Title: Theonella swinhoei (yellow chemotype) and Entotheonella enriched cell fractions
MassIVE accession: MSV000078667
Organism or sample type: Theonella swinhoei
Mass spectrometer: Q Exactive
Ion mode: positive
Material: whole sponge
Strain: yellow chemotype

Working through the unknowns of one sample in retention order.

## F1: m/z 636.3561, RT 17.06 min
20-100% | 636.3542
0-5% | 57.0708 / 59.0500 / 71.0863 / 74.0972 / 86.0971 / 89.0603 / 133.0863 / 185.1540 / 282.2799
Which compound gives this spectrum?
Low-mass fragments fit 133.0863 C6H13O3+, 89.0603 C4H9O2+, 86.0971 C5H12N+, 74.0972 C4H12N+, 71.0863 C5H11+, 59.0500 C3H7O+. Often a marker: 133.0863 (polyethylene glycol unit), 89.0603 (polyethylene glycol unit), 86.0971 (leucine or isoleucine immonium); isomers are possible. No formula scored well. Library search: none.

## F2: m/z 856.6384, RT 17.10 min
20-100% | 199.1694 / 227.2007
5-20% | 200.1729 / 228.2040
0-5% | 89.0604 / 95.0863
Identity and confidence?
[M+NH4]+ of C44H86O14; probably CCCCCCCCCCCC(=O)OCCOCCOCCOCCOCCOCCOCCOCCOCCOCCOCCOC(=O)CCCCCCCCC or a near isomer.
Ranked candidates for C44H86O14 [M+NH4]+: CCCCCCCCCCCC(=O)OCCOCCOCCOCCOCCOCCOCCOCCOCCOCCOCCOC(=O)CCCCCCCCC 0.76; not listed 0.24
Peaks: 89.0604 = C4H9O2+; 95.0863 = C7H11+; 199.1694 = C12H23O2+; 227.2007 = C14H27O2+

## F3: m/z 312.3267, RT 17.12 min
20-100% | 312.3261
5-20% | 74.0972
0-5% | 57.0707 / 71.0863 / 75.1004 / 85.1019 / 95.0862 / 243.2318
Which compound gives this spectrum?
[M+H]+ of C20H41NO; a weak lead is N,N-diethylhexadecanamide, CCCCCCCCCCCCCCCC(=O)N(CC)CC or something close to it. Class: Fatty Acyls.
Ranked candidates for C20H41NO [M+H]+: N,N-diethylhexadecanamide, CCCCCCCCCCCCCCCC(=O)N(CC)CC 0.57; not listed 0.43
Peaks: 57.0707 = C4H9+; 71.0863 = C5H11+; 74.0972 = C4H12N+; 85.1019 = C6H13+; 95.0862 = C7H11+; 312.3261 = C20H42NO+ precursor

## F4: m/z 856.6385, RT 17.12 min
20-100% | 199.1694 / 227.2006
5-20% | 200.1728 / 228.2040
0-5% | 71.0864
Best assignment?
[M+NH4]+ of C44H86O14; probably CCCCCCCCCCCC(=O)OCCOCCOCCOCCOCCOCCOCCOCCOCCOCCOCCOC(=O)CCCCCCCCC or a near isomer.
Ranked candidates for C44H86O14 [M+NH4]+: CCCCCCCCCCCC(=O)OCCOCCOCCOCCOCCOCCOCCOCCOCCOCCOCCOC(=O)CCCCCCCCC 0.77; not listed 0.23
Peaks: 71.0864 = C5H11+; 199.1694 = C12H23O2+; 227.2006 = C14H27O2+

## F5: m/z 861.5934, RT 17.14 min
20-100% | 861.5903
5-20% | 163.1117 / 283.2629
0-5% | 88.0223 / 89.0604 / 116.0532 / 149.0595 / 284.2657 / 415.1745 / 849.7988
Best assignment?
Best ion formula, uncertain: C44H86NaO14+. Another ion of the same compound would help confirm this.

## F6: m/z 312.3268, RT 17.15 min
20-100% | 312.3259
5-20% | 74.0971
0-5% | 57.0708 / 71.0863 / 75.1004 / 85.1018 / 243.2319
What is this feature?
[M+H]+ of C20H41NO; a weak lead is N,N-diethylhexadecanamide, CCCCCCCCCCCCCCCC(=O)N(CC)CC or something close to it. Class: Fatty Acyls.
Ranked candidates for C20H41NO [M+H]+: N,N-diethylhexadecanamide, CCCCCCCCCCCCCCCC(=O)N(CC)CC 0.57; not listed 0.43
Peaks: 57.0708 = C4H9+; 71.0863 = C5H11+; 74.0971 = C4H12N+; 85.1018 = C6H13+; 312.3259 = C20H42NO+ precursor

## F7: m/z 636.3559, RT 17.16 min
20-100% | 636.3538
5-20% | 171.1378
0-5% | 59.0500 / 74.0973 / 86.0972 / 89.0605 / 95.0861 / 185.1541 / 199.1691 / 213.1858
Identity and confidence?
Low-mass fragments fit 95.0861 C7H11+, 89.0605 C4H9O2+, 86.0972 C5H12N+, 74.0973 C4H12N+, 59.0500 C3H7O+. Often a marker: 89.0605 (polyethylene glycol unit), 86.0972 (leucine or isoleucine immonium); isomers are possible. No formula scored well. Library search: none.

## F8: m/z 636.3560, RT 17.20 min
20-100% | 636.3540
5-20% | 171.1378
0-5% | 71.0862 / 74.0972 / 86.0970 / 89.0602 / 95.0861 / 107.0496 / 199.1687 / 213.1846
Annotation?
Low-mass fragments fit 107.0496 C7H7O+, 95.0861 C7H11+, 89.0602 C4H9O2+, 86.0970 C5H12N+, 74.0972 C4H12N+, 71.0862 C5H11+. Often a marker: 89.0602 (polyethylene glycol unit), 86.0970 (leucine or isoleucine immonium); isomers are possible. No formula scored well. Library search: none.

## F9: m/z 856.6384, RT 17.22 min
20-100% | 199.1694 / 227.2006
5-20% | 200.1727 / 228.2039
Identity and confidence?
[M+NH4]+ of C44H86O14; probably CCCCCCCCCCCC(=O)OCCOCCOCCOCCOCCOCCOCCOCCOCCOCCOCCOC(=O)CCCCCCCCC or a near isomer.
Ranked candidates for C44H86O14 [M+NH4]+: CCCCCCCCCCCC(=O)OCCOCCOCCOCCOCCOCCOCCOCCOCCOCCOCCOC(=O)CCCCCCCCC 0.76; not listed 0.24
Peaks: 199.1694 = C12H23O2+; 227.2006 = C14H27O2+

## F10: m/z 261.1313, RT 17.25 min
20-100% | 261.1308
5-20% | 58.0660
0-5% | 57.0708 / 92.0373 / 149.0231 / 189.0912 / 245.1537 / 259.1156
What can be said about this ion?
Low-mass fragments fit 58.0660 C3H8N+. No formula scored well. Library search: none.

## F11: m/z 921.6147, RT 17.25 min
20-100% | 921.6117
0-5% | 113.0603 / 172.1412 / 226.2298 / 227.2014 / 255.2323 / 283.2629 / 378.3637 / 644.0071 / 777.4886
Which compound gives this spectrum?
Composition C46H90NaO16+; not identified further. Another ion of the same compound would help confirm this.

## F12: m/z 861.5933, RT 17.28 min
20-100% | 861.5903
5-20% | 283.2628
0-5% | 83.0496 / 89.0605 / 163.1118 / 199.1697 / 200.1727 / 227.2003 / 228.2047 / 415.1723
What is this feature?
Best ion formula, uncertain: C44H86NaO14+. Another ion of the same compound would help confirm this.

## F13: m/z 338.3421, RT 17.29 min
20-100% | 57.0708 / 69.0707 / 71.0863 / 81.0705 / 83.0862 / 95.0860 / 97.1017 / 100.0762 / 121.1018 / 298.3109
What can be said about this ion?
Ion C22H44NO+, likely [M+H]+ of C22H43NO; structure open. Class: Fatty Acyls.
Peaks: 57.0708 = C4H9+; 69.0707 = C5H9+; 71.0863 = C5H11+; 81.0705 = C6H9+; 83.0862 = C6H11+; 95.0860 = C7H11+; 97.1017 = C7H13+; 100.0762 = C5H10NO+; 121.1018 = C9H13+; 298.3109 = C19H40NO+ (C3H4 lost)

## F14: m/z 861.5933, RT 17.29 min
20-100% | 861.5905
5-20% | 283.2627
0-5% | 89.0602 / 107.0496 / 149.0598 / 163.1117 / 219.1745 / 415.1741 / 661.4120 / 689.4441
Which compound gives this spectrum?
Best ion formula, uncertain: C44H86NaO14+. Another ion of the same compound would help confirm this.
Peaks: 89.0602 = C4H9O2+; 107.0496 = C7H7O+; 149.0598 = C9H9O2+; 163.1117 = C11H15O+; 219.1745 = C15H23O+; 861.5905 = C44H86NaO14+ precursor

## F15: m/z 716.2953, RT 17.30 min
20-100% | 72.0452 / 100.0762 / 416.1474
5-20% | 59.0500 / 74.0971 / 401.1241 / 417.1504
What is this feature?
Low-mass fragments fit 100.0762 C5H10NO+, 74.0971 C4H12N+, 72.0452 C3H6NO+, 59.0500 C3H7O+. No formula scored well. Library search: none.

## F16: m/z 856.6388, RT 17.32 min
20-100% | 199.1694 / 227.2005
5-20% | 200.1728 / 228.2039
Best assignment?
[M+NH4]+ of C44H86O14; probably CCCCCCCCCCCC(=O)OCCOCCOCCOCCOCCOCCOCCOCCOCCOCCOCCOC(=O)CCCCCCCCC or a near isomer.
Ranked candidates for C44H86O14 [M+NH4]+: CCCCCCCCCCCC(=O)OCCOCCOCCOCCOCCOCCOCCOCCOCCOCCOCCOC(=O)CCCCCCCCC 0.77; not listed 0.23
Peaks: 199.1694 = C12H23O2+; 227.2005 = C14H27O2+

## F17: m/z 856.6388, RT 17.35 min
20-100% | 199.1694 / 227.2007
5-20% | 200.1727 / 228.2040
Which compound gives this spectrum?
[M+NH4]+ of C44H86O14; probably CCCCCCCCCCCC(=O)OCCOCCOCCOCCOCCOCCOCCOCCOCCOCCOCCOC(=O)CCCCCCCCC or a near isomer.
Ranked candidates for C44H86O14 [M+NH4]+: CCCCCCCCCCCC(=O)OCCOCCOCCOCCOCCOCCOCCOCCOCCOCCOCCOC(=O)CCCCCCCCC 0.77; not listed 0.23
Peaks: 199.1694 = C12H23O2+; 227.2007 = C14H27O2+

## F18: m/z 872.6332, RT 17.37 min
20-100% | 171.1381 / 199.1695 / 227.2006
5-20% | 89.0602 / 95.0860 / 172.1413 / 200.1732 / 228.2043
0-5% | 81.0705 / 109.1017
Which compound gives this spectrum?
[M+NH4]+ of C44H86O15; probably CCCCCCCCCCCC(=O)OCCOCCOCCOCCOCCOCCOCCOCCOCCOCCOCCOCCOC(=O)CCCCCCC or a near isomer.
Ranked candidates for C44H86O15 [M+NH4]+: CCCCCCCCCCCC(=O)OCCOCCOCCOCCOCCOCCOCCOCCOCCOCCOCCOCCOC(=O)CCCCCCC 0.73; CCCCCCCCCCCC(=O)OCCOCCOCCOCCOCCOCCOCCOCCOCCOCCOCCOCCOC(=O)C(CC)CCCC 0.03; not listed 0.24
Peaks: 81.0705 = C6H9+; 89.0602 = C4H9O2+; 95.0860 = C7H11+; 109.1017 = C8H13+; 171.1381 = C10H19O2+; 199.1695 = C12H23O2+; 227.2006 = C14H27O2+

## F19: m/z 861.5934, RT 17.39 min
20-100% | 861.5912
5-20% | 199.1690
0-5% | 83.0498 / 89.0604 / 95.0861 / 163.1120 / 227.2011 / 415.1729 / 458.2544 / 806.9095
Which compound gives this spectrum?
[M+Na]+ of C44H86O14; probably CCCCCCCCCCCC(=O)OCCOCCOCCOCCOCCOCCOCCOCCOCCOCCOCCOC(=O)CCCCCCCCC or a near isomer. Another ion of the same compound would help confirm this.
Peaks: 83.0498 = C5H7O+; 89.0604 = C4H9O2+; 95.0861 = C7H11+; 163.1120 = C11H15O+; 199.1690 = C12H23O2+; 227.2011 = C14H27O2+; 458.2544 = C23H38O9+•; 861.5912 = C44H86NaO14+ precursor

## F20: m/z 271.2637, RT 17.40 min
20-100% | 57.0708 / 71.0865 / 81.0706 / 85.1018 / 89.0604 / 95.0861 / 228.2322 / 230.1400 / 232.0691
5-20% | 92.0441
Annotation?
Ion C17H35O2+, likely [M+H]+ of C17H34O2; structure open.
Peaks: 57.0708 = C4H9+; 71.0865 = C5H11+; 81.0706 = C6H9+; 85.1018 = C6H13+; 95.0861 = C7H11+

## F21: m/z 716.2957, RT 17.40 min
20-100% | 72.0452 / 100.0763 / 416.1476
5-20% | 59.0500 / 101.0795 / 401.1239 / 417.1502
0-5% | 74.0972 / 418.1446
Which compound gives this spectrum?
Low-mass fragments fit 100.0763 C5H10NO+, 72.0452 C3H6NO+, 59.0500 C3H7O+. No formula scored well. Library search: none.

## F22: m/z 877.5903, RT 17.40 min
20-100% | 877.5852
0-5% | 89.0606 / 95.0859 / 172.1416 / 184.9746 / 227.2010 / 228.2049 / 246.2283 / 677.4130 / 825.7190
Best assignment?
Best ion formula, uncertain: C44H86NaO15+. Another ion of the same compound would help confirm this.

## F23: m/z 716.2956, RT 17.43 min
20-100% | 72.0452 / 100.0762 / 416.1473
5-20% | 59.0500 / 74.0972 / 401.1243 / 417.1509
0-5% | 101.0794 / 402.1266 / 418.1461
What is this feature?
Low-mass fragments fit 100.0762 C5H10NO+, 74.0972 C4H12N+, 72.0452 C3H6NO+, 59.0500 C3H7O+. No formula scored well. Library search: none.

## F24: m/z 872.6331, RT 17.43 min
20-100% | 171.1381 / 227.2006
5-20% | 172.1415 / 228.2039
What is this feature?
[M+NH4]+ of C44H86O15; probably CCCCCCCCCCCC(=O)OCCOCCOCCOCCOCCOCCOCCOCCOCCOCCOCCOCCOC(=O)CCCCCCC or a near isomer.
Ranked candidates for C44H86O15 [M+NH4]+: CCCCCCCCCCCC(=O)OCCOCCOCCOCCOCCOCCOCCOCCOCCOCCOCCOCCOC(=O)CCCCCCC 0.75; CCCCCCCCCCCC(=O)OCCOCCOCCOCCOCCOCCOCCOCCOCCOCCOCCOCCOC(=O)C(CC)CCCC 0.03; not listed 0.22
Peaks: 171.1381 = C10H19O2+; 227.2006 = C14H27O2+

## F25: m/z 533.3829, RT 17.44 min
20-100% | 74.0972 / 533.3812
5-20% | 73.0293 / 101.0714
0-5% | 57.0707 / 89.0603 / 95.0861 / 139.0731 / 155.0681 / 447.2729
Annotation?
Low-mass fragments fit 101.0714 C4H9N2O+, 95.0861 C7H11+, 89.0603 C4H9O2+, 74.0972 C4H12N+, 73.0293 C3H5O2+, 57.0707 C4H9+. No formula scored well. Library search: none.

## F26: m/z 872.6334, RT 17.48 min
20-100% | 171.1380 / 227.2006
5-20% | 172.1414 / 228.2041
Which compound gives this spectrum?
[M+NH4]+ of C44H86O15; probably CCCCCCCCCCCC(=O)OCCOCCOCCOCCOCCOCCOCCOCCOCCOCCOCCOCCOC(=O)CCCCCCC or a near isomer.
Ranked candidates for C44H86O15 [M+NH4]+: CCCCCCCCCCCC(=O)OCCOCCOCCOCCOCCOCCOCCOCCOCCOCCOCCOCCOC(=O)CCCCCCC 0.74; CCCCCCCCCCCC(=O)OCCOCCOCCOCCOCCOCCOCCOCCOCCOCCOCCOCCOC(=O)C(CC)CCCC 0.03; not listed 0.23
Peaks: 171.1380 = C10H19O2+; 227.2006 = C14H27O2+

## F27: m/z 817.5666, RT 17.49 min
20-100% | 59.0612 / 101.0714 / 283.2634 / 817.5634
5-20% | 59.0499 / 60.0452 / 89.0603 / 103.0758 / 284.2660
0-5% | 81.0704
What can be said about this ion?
Composition C42H82NaO13+; not identified further. Another ion of the same compound would help confirm this.

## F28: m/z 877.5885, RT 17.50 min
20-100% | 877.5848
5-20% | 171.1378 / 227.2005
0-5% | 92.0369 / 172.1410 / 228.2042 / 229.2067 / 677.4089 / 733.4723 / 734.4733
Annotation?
[M+Na]+ of C44H86O15; probably CCCCCCCCCCCC(=O)OCCOCCOCCOCCOCCOCCOCCOCCOCCOCCOCCOCCOC(=O)CCCCCCC or a near isomer. Another ion of the same compound would help confirm this.
Peaks: 171.1378 = C10H19O2+; 227.2005 = C14H27O2+; 677.4089 = C32H62NaO13+; 733.4723 = C36H70NaO13+; 877.5848 = C44H86NaO15+ precursor

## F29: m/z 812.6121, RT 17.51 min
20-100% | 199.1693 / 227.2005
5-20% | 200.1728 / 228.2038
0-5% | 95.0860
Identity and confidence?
[M+NH4]+ of C42H82O13; probably CCCCCCCCCCCC(=O)OCCOCCOCCOCCOCCOCCOCCOCCOCCOCCOC(=O)CCCCCCCCC or a near isomer. Class: Glycerolipids.
Ranked candidates for C42H82O13 [M+NH4]+: CCCCCCCCCCCC(=O)OCCOCCOCCOCCOCCOCCOCCOCCOCCOCCOC(=O)CCCCCCCCC 0.75; not listed 0.25
Peaks: 95.0860 = C7H11+; 199.1693 = C12H23O2+; 227.2005 = C14H27O2+

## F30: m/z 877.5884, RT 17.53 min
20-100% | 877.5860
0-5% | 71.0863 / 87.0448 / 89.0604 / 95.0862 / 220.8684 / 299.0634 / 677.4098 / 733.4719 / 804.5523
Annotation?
[M+Na]+ of C44H86O15; a weak lead is CCCCCCCCCCCC(=O)OCCOCCOCCOCCOCCOCCOCCOCCOCCOCCOCCOCCOC(=O)CCCCCCC or something close to it. Another ion of the same compound would help confirm this.
Peaks: 71.0863 = C5H11+; 87.0448 = C4H7O2+; 89.0604 = C4H9O2+; 95.0862 = C7H11+; 677.4098 = C32H62NaO13+; 733.4719 = C36H70NaO13+; 877.5860 = C44H86NaO15+ precursor

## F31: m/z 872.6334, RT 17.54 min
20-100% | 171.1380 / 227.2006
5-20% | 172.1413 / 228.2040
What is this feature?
[M+NH4]+ of C44H86O15; probably CCCCCCCCCCCC(=O)OCCOCCOCCOCCOCCOCCOCCOCCOCCOCCOCCOCCOC(=O)CCCCCCC or a near isomer.
Ranked candidates for C44H86O15 [M+NH4]+: CCCCCCCCCCCC(=O)OCCOCCOCCOCCOCCOCCOCCOCCOCCOCCOCCOCCOC(=O)CCCCCCC 0.75; CCCCCCCCCCCC(=O)OCCOCCOCCOCCOCCOCCOCCOCCOCCOCCOCCOCCOC(=O)C(CC)CCCC 0.03; not listed 0.22
Peaks: 171.1380 = C10H19O2+; 227.2006 = C14H27O2+

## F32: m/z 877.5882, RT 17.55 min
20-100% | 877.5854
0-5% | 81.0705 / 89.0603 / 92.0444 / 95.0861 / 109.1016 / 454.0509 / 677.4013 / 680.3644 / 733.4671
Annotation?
Composition C44H86NaO15+; not identified further. Another ion of the same compound would help confirm this.

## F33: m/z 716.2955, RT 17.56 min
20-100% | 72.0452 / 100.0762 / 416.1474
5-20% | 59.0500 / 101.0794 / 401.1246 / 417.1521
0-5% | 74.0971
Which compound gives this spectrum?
Low-mass fragments fit 100.0762 C5H10NO+, 72.0452 C3H6NO+, 59.0500 C3H7O+. No formula scored well. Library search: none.

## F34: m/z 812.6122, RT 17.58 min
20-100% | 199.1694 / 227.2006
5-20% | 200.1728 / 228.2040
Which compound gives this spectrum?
[M+NH4]+ of C42H82O13; probably CCCCCCCCCCCC(=O)OCCOCCOCCOCCOCCOCCOCCOCCOCCOCCOC(=O)CCCCCCCCC or a near isomer. Class: Glycerolipids.
Ranked candidates for C42H82O13 [M+NH4]+: CCCCCCCCCCCC(=O)OCCOCCOCCOCCOCCOCCOCCOCCOCCOCCOC(=O)CCCCCCCCC 0.75; not listed 0.25
Peaks: 199.1694 = C12H23O2+; 227.2006 = C14H27O2+
